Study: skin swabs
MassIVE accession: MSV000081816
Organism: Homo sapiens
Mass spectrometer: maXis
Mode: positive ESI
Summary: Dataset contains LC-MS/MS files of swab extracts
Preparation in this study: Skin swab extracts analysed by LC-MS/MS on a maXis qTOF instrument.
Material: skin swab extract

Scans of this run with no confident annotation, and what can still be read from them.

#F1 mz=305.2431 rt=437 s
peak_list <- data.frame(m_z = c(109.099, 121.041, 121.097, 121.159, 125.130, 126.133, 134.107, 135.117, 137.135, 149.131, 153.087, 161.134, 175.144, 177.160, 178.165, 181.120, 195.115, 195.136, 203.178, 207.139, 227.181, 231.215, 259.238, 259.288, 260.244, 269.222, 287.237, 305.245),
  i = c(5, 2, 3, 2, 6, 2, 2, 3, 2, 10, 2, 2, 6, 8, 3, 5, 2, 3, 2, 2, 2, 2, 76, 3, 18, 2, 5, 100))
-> Mass differences fit CH2O2 to 259.238. Formula candidates: C15H33N2O4+, score 0.30.

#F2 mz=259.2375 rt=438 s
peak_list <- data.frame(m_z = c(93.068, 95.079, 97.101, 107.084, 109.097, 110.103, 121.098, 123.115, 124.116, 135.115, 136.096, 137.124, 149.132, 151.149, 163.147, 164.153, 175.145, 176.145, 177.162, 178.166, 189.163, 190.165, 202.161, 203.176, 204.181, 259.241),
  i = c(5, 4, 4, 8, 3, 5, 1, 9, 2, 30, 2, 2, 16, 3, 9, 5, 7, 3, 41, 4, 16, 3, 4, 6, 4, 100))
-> Mass differences fit C4H8 to 203.176. Low-mass fragments fit 97.101 C7H13+. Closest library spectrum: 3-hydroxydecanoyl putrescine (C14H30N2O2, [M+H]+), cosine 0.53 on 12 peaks; too weak to name it.

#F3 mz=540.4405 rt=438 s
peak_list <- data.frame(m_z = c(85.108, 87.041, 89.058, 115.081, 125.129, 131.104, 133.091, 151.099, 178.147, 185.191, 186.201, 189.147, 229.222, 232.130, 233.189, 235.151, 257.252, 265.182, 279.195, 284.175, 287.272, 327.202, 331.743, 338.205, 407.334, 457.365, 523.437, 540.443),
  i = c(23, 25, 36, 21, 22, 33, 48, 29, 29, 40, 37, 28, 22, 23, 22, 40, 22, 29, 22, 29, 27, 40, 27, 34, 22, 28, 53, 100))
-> Ion formula probably C28H62NO8+. A better scan would help confirm this.

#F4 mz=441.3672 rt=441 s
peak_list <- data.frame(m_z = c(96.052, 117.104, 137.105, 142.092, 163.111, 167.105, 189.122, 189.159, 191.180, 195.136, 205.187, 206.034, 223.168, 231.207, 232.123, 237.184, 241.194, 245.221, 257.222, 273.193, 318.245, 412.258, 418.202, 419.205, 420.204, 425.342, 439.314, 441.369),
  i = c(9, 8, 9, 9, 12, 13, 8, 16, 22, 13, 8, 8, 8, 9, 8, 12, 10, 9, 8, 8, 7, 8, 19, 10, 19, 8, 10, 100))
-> Ion formula probably C30H49O2+. A better scan would help confirm this.

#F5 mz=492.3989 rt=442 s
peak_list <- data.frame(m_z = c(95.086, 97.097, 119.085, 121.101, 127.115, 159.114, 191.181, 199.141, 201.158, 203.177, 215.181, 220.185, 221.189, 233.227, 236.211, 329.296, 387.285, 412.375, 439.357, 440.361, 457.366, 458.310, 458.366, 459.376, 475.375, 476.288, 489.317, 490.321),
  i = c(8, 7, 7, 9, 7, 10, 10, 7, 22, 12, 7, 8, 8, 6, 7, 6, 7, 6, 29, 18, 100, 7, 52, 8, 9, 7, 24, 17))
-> Ion formula probably C30H54NO4+. A better scan would help confirm this. Estimated probability 0.78.
Assigned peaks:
- 475.375 C30H51O4+
- 458.366 C29H48NO3+
- 457.366 C30H49O3+
- 439.357 C30H47O2+
- 412.375 C25H50NO3+
- 233.227 C17H29+
- 221.189 C15H25O+
- 215.181 C16H23+
- 203.177 C15H23+
- 191.181 C14H23+
- 121.101 C9H13+
- 119.085 C9H11+
- 95.086 C7H11+

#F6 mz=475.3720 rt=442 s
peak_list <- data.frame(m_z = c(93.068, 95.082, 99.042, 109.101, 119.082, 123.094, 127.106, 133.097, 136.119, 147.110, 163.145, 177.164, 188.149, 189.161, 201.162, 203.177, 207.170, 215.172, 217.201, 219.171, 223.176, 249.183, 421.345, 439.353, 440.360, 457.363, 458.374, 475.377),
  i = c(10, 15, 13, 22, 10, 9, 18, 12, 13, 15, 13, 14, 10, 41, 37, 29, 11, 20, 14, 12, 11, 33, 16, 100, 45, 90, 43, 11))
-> Ion formula probably C30H51O4+. A better scan would help confirm this. Estimated probability 0.83.
Assigned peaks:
- 475.377 C30H51O4+ (precursor)
- 457.363 C30H49O3+
- 439.353 C30H47O2+
- 421.345 C30H45O+
- 249.183 C16H25O2+
- 203.177 C15H23+
- 201.162 C15H21+
- 189.161 C14H21+
- 177.164 C13H21+
- 109.101 C8H13+
- 99.042 C5H7O2+

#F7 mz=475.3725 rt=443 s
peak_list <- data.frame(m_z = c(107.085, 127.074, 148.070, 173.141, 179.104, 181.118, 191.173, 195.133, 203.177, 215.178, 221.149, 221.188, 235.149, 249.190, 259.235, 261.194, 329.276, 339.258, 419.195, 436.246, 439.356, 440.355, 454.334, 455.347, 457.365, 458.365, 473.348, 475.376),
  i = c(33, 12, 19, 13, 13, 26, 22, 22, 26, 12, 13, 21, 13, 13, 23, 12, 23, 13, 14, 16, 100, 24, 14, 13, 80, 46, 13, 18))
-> Ion formula probably C30H51O4+. A better scan would help confirm this. Much of the strong signal is not assigned to this ion.

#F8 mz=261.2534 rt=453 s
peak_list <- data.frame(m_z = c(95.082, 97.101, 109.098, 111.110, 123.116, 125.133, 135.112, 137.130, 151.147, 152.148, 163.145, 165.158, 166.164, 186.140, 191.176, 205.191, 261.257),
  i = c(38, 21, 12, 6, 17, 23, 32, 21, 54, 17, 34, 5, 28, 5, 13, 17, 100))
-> Mass differences fit C4H8 to 205.191. Low-mass fragments fit 125.133 C9H17+, 97.101 C7H13+.

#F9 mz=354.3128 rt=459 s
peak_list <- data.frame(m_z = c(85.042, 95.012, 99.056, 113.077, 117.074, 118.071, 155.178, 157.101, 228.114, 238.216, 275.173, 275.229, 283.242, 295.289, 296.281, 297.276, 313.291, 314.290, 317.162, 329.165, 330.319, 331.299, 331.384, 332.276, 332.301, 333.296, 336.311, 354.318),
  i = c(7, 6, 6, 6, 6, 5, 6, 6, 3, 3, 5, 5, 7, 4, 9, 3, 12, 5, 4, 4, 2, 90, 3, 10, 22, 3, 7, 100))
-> Low-mass fragments fit 155.178 C11H23+, 99.056 C4H7N2O+.

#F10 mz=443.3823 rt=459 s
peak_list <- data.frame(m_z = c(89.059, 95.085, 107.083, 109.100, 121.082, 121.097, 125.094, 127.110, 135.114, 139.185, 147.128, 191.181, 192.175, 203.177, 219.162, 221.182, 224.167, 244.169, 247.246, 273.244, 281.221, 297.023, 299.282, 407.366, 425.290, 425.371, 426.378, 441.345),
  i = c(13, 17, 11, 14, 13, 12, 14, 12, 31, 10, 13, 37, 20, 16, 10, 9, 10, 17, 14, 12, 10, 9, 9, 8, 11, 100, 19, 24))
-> Ion formula C30H51O2+; adduct and structure open. A better scan would help confirm this.

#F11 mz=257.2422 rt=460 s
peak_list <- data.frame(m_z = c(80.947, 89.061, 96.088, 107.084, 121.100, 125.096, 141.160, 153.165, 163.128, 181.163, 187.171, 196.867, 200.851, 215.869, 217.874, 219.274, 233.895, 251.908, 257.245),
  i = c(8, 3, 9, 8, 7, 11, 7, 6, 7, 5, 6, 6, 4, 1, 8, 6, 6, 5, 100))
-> Unknown.

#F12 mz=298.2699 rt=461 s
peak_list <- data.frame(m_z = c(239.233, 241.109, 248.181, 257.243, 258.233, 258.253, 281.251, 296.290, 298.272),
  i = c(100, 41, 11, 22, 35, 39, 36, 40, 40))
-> Ion formula probably C18H36NO2+. A better scan would help confirm this. Much of the strong signal is not assigned to this ion.

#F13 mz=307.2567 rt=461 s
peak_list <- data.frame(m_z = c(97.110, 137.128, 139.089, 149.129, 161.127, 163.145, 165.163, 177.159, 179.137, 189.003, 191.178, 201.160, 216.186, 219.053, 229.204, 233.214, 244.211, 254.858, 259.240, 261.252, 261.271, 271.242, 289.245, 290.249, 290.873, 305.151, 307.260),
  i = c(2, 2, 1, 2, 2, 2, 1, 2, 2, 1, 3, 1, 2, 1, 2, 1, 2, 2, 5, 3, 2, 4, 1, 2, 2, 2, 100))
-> Ion formula probably C20H33O2+. What was isolated is the M+2 isotope of that ion.

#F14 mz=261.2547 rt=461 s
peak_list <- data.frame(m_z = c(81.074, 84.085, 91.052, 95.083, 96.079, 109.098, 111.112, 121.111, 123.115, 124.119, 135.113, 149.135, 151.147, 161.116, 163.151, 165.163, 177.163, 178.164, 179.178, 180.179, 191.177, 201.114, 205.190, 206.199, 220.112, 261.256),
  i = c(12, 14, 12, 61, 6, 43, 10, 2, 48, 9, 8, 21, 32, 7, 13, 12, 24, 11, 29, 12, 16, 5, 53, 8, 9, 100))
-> Ion formula probably C19H33+. A better scan would help confirm this. Much of the strong signal is not assigned to this ion.

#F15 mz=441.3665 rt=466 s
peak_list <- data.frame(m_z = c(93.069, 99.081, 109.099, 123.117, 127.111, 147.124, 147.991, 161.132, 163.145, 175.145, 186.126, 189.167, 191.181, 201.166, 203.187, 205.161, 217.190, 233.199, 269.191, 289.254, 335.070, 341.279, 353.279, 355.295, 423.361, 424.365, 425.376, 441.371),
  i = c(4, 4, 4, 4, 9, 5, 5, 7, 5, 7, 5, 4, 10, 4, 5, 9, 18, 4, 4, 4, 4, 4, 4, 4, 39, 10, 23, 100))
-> Ion formula C30H49O2+; adduct and structure open. A better scan would help confirm this.

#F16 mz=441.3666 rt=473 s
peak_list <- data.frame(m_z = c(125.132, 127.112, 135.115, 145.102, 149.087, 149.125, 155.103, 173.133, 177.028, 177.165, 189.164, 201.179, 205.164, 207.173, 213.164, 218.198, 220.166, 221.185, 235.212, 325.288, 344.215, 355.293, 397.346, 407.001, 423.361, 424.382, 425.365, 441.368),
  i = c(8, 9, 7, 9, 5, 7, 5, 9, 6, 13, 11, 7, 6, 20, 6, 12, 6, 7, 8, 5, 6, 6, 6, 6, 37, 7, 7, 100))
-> Ion formula probably C30H49O2+. A better scan would help confirm this.

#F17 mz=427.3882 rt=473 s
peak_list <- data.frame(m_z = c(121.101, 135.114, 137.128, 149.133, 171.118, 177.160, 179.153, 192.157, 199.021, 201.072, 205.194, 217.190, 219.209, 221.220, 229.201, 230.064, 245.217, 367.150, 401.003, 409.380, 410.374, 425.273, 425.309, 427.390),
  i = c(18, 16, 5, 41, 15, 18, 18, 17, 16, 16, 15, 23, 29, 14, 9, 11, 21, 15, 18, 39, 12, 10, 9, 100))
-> Ion formula C30H51O+; adduct and structure open. A better scan would help confirm this.

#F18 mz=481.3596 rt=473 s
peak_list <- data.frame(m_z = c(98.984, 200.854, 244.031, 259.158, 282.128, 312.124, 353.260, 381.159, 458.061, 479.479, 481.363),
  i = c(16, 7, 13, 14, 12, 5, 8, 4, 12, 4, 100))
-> Ion formula probably C30H50NaO3+. This ion alone may not settle the call.

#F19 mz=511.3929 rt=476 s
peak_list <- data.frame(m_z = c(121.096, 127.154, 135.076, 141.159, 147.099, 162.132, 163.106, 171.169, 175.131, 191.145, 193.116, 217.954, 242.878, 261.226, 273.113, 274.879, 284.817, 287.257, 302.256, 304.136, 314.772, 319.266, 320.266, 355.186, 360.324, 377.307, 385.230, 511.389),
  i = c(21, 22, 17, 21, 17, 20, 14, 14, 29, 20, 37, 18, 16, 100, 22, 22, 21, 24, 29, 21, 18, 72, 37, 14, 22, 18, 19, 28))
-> Low-mass fragments fit 163.106 C6H15N2O3+, 121.096 C4H13N2O2+.
